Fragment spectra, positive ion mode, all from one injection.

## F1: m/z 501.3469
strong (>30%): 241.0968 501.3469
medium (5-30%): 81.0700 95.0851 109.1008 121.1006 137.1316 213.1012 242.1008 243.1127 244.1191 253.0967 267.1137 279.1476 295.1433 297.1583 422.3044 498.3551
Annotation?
Ranked ion formulas (unconfirmed): C33H45N2O2+ 0.73. If right, neutral C33H44N2O2, [M+H]+. Assuming C33H45N2O2+: fragment formulas: 422.3044 C28H40NO2+, 297.1583 C18H21N2O2+, 295.1433 C18H19N2O2+, 279.1476 C18H19N2O+, 253.0967 C15H13N2O2+, 243.1127 C14H15N2O2+, 241.0968 C14H13N2O2+, 213.1012 C13H13N2O+, 137.1316 C10H17+, 121.1006 C9H13+, 109.1008 C8H13+, 95.0851 C7H11+, 81.0700 C6H9+. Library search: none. RT 16.6 min.

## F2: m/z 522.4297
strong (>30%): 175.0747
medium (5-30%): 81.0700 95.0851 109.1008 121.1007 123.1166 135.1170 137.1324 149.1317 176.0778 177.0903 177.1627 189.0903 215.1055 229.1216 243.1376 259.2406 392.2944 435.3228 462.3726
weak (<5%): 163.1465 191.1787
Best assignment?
Ion formula probably C35H56NO2+. (p = 0.83). RT 16.9 min.
Annotated peaks: 462.3726 C32H48NO+ (C3H8O lost); 435.3228 C30H43O2+ (C5H13N lost); 392.2944 C27H38NO+; 259.2406 C19H31+; 243.1376 C16H19O2+; 229.1216 C15H17O2+; 215.1055 C14H15O2+; 191.1787 C14H23+; 189.0903 C12H13O2+; 177.1627 C13H21+; 177.0903 C11H13O2+; 175.0747 C11H11O2+; 149.1317 C11H17+; 137.1324 C10H17+; 135.1170 C10H15+; 123.1166 C9H15+; 121.1007 C9H13+; 109.1008 C8H13+; 95.0851 C7H11+; 81.0700 C6H9+

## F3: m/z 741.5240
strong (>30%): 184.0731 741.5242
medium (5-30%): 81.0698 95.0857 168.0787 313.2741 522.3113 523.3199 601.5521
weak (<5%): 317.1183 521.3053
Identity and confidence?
Ion formula probably C41H75NO8P+. RT 17.3 min.

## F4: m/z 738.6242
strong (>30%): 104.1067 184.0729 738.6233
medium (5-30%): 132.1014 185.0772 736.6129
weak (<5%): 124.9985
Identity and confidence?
Fragments with one fitting formula: 132.1014 C6H14NO2+, 104.1067 C5H14NO+. No confident formula. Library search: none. RT 17.8 min.

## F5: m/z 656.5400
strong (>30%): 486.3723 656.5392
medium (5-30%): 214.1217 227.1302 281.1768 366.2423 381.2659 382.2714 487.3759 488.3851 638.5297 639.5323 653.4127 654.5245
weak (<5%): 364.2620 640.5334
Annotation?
Ion formula probably C45H70NO2+. (p = 0.67). RT 17.2 min.
Annotated peaks: 656.5392 C45H70NO2+ precursor; 638.5297 C45H68NO+ (H2O lost); 486.3723 C34H48NO+; 381.2659 C25H35NO2+•; 366.2423 C24H32NO2+; 364.2620 C25H34NO+; 281.1768 C19H23NO+•; 214.1217 C14H16NO+

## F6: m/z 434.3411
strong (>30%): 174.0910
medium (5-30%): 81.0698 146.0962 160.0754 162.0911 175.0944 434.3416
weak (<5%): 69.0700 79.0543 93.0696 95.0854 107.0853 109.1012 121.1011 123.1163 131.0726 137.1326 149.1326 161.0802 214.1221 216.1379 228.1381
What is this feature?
Ion formula probably C30H44NO+. (p = 0.51). RT 15.8 min.
Annotated peaks: 434.3416 C30H44NO+ precursor; 216.1379 C14H18NO+; 174.0910 C11H12NO+; 162.0911 C10H12NO+; 160.0754 C10H10NO+; 146.0962 C10H12N+; 95.0854 C7H11+; 81.0698 C6H9+

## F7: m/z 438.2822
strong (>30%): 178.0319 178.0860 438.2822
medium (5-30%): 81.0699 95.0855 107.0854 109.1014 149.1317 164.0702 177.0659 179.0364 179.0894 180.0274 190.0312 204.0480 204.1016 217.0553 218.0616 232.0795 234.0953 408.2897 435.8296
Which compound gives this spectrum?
Fragments with one fitting formula: 149.1317 C11H17+, 109.1014 C8H13+, 107.0854 C8H11+, 95.0855 C7H11+, 81.0699 C6H9+. No confident formula. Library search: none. RT 16.5 min.

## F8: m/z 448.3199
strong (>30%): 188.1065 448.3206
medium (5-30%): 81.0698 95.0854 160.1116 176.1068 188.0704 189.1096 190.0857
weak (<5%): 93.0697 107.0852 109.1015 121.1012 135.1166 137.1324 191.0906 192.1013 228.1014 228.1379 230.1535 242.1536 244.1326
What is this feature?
Ion formula probably C30H42NO2+. (p = 0.59). RT 16.1 min.
Candidates for C30H41NO2 [M+H]+, with the chance of each: CC(=O)C1CCC2(C)C1CCC1C3(C)CC(=Cc4ccccn4)C(=O)C(C)(C)C3CCC12C 0.05; CC(=O)C1CCC2(C)C1CCC1C3(C)CC(=Cc4cccnc4)C(=O)C(C)(C)C3CCC12C 0.04; CC(=O)C1CCC2(C)C1CCC1C3(C)CC(=Cc4ccncc4)C(=O)C(C)(C)C3CCC12C 0.03; other 0.88
Annotated peaks: 448.3206 C30H42NO2+ precursor; 230.1535 C15H20NO+; 190.0857 C11H12NO2+; 188.1065 C12H14NO+; 188.0704 C11H10NO2+; 176.1068 C11H14NO+; 160.1116 C11H14N+; 95.0854 C7H11+; 81.0698 C6H9+

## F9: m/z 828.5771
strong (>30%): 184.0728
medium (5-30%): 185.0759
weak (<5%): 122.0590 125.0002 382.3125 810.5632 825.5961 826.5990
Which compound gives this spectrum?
Ion formula probably C45H83NO10P+. (p = 0.53). RT 16.2 min.
Annotated peaks: 184.0728 C5H15NO4P+

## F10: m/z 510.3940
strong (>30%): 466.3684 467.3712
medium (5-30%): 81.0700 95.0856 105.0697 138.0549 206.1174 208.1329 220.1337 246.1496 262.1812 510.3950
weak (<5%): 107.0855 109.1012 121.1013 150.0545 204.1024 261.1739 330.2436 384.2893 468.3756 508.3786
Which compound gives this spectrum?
Fragments with one fitting formula: 138.0549 C7H8NO2+, 105.0697 C8H9+, 95.0856 C7H11+, 81.0700 C6H9+. No confident formula. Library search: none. RT 17.9 min.

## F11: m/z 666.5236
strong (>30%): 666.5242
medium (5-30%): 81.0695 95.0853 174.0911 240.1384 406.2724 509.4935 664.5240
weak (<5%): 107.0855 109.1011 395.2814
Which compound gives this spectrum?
Ion formula probably C46H68NO2+. (p = 0.58). RT 15.9 min.
Annotated peaks: 666.5242 C46H68NO2+ precursor; 509.4935 C36H63N+•; 406.2724 C27H36NO2+; 395.2814 C26H37NO2+•; 240.1384 C16H18NO+; 174.0911 C11H12NO+; 109.1011 C8H13+; 107.0855 C8H11+; 95.0853 C7H11+; 81.0695 C6H9+

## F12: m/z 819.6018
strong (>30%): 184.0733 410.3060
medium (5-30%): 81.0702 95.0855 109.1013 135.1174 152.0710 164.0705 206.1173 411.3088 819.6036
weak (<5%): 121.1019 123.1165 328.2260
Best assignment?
Possibly a dimer of the ion at 410.3060. Fragments with one fitting formula: 109.1013 C8H13+, 95.0855 C7H11+, 81.0702 C6H9+. No confident formula. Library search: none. RT 16.3 min.

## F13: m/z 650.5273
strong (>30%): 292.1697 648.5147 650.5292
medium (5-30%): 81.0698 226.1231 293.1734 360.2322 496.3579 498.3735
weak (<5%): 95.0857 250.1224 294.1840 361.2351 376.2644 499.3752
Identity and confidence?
Ion formula probably C41H73NNaOS+. (p = 0.51). RT 16.1 min.
Annotated peaks: 650.5292 C41H73NNaOS+ precursor; 496.3579 C30H51NNaOS+; 360.2322 C20H35NNaOS+; 226.1231 C10H21NNaOS+; 95.0857 C7H11+; 81.0698 C6H9+

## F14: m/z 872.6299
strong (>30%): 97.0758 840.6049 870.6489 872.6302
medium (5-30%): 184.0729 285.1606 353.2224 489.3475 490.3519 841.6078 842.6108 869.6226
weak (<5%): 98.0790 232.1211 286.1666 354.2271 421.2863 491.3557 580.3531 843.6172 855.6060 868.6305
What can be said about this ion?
Precursor loses CH4O to 840.6049. Fragments with one fitting formula: 97.0758 C5H9N2+. No confident formula. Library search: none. RT 16.6 min.

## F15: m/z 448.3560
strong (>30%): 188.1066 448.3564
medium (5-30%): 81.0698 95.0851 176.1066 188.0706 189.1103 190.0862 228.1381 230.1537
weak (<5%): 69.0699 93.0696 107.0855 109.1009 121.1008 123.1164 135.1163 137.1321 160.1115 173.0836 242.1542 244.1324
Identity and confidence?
Ranked ion formulas (unconfirmed): C31H46NO+ 0.53. If right, neutral C31H45NO, [M+H]+. Assuming C31H46NO+: fragment formulas: 230.1537 C15H20NO+, 228.1381 C15H18NO+, 188.1066 C12H14NO+, 176.1066 C11H14NO+, 160.1115 C11H14N+, 95.0851 C7H11+, 81.0698 C6H9+. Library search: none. RT 16.2 min.

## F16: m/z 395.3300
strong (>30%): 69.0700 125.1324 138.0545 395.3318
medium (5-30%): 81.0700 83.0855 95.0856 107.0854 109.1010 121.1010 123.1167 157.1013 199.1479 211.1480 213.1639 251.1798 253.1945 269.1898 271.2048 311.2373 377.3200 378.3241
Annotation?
Ion formula probably C28H43O+. (p = 0.83). RT 16.1 min.
Candidates for C28H42O [M+H]+, with the chance of each: CC(C)C(C)C=CC(C)C1CCC2C3=CC=C4CC(O)C=CC4(C)C3CCC21C 0.08; 24-methylcholesta-5,7,14,22-tetraen-3beta-ol, CC(C)C(C)C=CC(C)C1CC=C2C3=CC=C4CC(O)CCC4(C)C3CCC21C 0.05; dehydroergosterol, CC(C)C(C)C=CC(C)C1CCC2C3=CC=C4CC(O)CCC4(C)C3=CCC21C 0.05; CC(C=CC(C)C1CCC2C3=CC=C4CCCCC4(C)C3=CCC21C)C(C)CO 0.05; other 0.77
Annotated peaks: 395.3318 C28H43O+ precursor; 377.3200 C28H41+ (H2O lost); 311.2373 C22H31O+ (C6H12 lost); 271.2048 C19H27O+; 269.1898 C19H25O+; 253.1945 C19H25+; 251.1798 C19H23+; 213.1639 C16H21+; 211.1480 C16H19+; 199.1479 C15H19+; 157.1013 C12H13+; 125.1324 C9H17+; 123.1167 C9H15+; 121.1010 C9H13+; 109.1010 C8H13+; 107.0854 C8H11+; 95.0856 C7H11+; 83.0855 C6H11+; 81.0700 C6H9+; 69.0700 C5H9+

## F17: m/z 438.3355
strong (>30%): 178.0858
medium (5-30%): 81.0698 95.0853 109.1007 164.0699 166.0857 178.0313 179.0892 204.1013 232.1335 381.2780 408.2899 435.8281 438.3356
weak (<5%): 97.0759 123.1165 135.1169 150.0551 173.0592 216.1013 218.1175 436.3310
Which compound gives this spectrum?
Ion formula probably C29H44NO2+. Another ion of the same compound would help confirm this. (p = 0.81). RT 16.5 min.
Annotated peaks: 408.2899 C27H38NO2+ (C2H6 lost); 381.2780 C26H37O2+ (C3H7N lost); 232.1335 C14H18NO2+; 216.1013 C13H14NO2+; 204.1013 C12H14NO2+; 178.0858 C10H12NO2+; 166.0857 C9H12NO2+; 164.0699 C9H10NO2+; 150.0551 C8H8NO2+; 123.1165 C9H15+; 109.1007 C8H13+; 95.0853 C7H11+; 81.0698 C6H9+

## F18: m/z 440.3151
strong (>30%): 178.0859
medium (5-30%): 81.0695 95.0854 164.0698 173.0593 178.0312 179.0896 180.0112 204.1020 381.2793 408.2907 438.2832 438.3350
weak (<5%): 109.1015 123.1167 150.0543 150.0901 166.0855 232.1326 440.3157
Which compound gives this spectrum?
Ion formula probably C28H42NO3+. (p = 0.89). RT 16.4 min.
Candidates for C28H41NO3 [M+H]+, with the chance of each: CCCCCC=CCC=CCCCCCCCC(=O)N1Cc2ccccc2CC1C(=O)O 0.16; CCCCCC=CCC=CCCCCCCCC(=O)N1CCc2ccccc2C1C(=O)O 0.04; CCCCCC=CCC=CCCCCCCCC(=O)N1c2ccccc2CCC1C(=O)O 0.03; other 0.77
Annotated peaks: 440.3157 C28H42NO3+ precursor; 381.2793 C26H37O2+ (C2H5NO lost); 232.1326 C14H18NO2+; 204.1020 C12H14NO2+; 178.0859 C10H12NO2+; 173.0593 C11H9O2+; 166.0855 C9H12NO2+; 164.0698 C9H10NO2+; 150.0901 C9H12NO+; 150.0543 C8H8NO2+; 123.1167 C9H15+; 109.1015 C8H13+; 95.0854 C7H11+; 81.0695 C6H9+

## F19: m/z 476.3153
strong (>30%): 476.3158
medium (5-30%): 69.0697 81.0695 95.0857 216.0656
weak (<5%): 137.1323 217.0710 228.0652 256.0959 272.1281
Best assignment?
Ranked ion formulas (unconfirmed): C31H42NO3+ 0.90. If right, neutral C31H41NO3, [M+H]+. Assuming C31H42NO3+: peaks explained: 272.1281 C16H18NO3+, 256.0959 C15H14NO3+, 228.0652 C13H10NO3+, 216.0656 C12H10NO3+, 137.1323 C10H17+, 95.0857 C7H11+, 81.0695 C6H9+, 69.0697 C5H9+. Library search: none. RT 16.9 min.

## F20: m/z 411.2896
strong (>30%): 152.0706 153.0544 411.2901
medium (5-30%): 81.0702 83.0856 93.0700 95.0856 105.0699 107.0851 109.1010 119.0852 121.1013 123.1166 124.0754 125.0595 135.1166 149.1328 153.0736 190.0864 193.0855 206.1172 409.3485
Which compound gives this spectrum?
Fragments with one fitting formula: 153.0544 C8H9O3+, 152.0706 C8H10NO2+, 149.1328 C11H17+, 135.1166 C10H15+, 125.0595 C7H9O2+, 124.0754 C7H10NO+, 123.1166 C9H15+, 121.1013 C9H13+, 119.0852 C9H11+, 109.1010 C8H13+, 107.0851 C8H11+, 105.0699 C8H9+, 95.0856 C7H11+, 93.0700 C7H9+, 83.0856 C6H11+, 81.0702 C6H9+. No confident formula. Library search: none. RT 16.8 min.

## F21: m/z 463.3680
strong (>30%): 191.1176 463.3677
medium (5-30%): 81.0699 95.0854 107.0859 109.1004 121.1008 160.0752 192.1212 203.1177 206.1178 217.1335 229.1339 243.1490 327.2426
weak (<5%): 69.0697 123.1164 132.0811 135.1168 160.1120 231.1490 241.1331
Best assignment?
Ranked ion formulas (unconfirmed): C31H47N2O+ 0.57. If right, neutral C31H46N2O, [M+H]+. Assuming C31H47N2O+: fragments: 327.2426 C21H31N2O+, 243.1490 C15H19N2O+, 241.1331 C15H17N2O+, 231.1490 C14H19N2O+, 229.1339 C14H17N2O+, 217.1335 C13H17N2O+, 203.1177 C12H15N2O+, 191.1176 C11H15N2O+, 160.1120 C11H14N+, 160.0752 C10H10NO+, 135.1168 C10H15+, 132.0811 C9H10N+, 123.1164 C9H15+, 121.1008 C9H13+, 109.1004 C8H13+, 107.0859 C8H11+, 95.0854 C7H11+, 81.0699 C6H9+, 69.0697 C5H9+. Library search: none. RT 17.7 min.

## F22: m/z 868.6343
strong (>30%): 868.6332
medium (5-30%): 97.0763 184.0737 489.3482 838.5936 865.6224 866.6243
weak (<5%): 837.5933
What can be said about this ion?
Precursor loses CH5N to 837.5933. Fragments with one fitting formula: 97.0763 C5H9N2+. No confident formula. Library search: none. RT 17.8 min.

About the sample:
Organism: Ircinia (sponge)
Extract: dichloromethane-methanol (1:1)
Material: frozen sponge tissue
Setting: Solomon Islands
Method: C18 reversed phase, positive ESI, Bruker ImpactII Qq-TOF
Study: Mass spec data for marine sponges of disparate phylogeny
Tags: Marine sponge, Natural products
